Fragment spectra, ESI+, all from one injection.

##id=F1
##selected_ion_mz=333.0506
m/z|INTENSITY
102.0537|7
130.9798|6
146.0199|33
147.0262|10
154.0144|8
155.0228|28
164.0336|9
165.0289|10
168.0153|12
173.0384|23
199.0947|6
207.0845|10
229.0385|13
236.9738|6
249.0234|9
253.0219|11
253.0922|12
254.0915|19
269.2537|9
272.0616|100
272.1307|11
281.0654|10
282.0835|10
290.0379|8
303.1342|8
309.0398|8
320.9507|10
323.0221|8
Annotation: Best ion formula, uncertain: C18H14KO4+. Another ion of the same compound would help confirm this. Much of the strong signal is not assigned to this ion. Observed at 315 s.

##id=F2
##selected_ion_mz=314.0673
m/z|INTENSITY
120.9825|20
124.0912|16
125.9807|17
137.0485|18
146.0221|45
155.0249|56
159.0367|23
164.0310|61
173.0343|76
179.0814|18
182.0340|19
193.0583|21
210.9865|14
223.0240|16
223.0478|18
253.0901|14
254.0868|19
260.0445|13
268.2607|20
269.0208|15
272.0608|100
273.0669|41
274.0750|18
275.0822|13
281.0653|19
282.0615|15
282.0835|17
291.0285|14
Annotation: Tentative formulas, best first: C13H16NO6S+ 0.41. Observed at 315 s.

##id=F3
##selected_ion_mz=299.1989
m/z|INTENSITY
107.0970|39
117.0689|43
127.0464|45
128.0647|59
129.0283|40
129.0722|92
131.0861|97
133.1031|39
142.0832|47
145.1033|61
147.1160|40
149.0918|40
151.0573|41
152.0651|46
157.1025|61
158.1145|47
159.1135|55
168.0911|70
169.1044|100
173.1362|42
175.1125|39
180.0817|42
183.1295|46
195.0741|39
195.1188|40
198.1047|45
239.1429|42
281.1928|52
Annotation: C20H27O2+; most likely C20H26O2 as [M+H]+. No structure assigned. Much of the strong signal is not assigned to this ion. Observed at 329 s.

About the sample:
Mass spectrometer: maXis
Study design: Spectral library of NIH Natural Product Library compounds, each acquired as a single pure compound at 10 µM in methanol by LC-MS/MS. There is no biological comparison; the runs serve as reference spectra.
Run details: method: Bruker maXis qTOF, positive ESI, C18 reversed phase LC-MS/MS; run type: standard; material: natural product library compound MLS001157935
Data set: NIH Natural Products Library
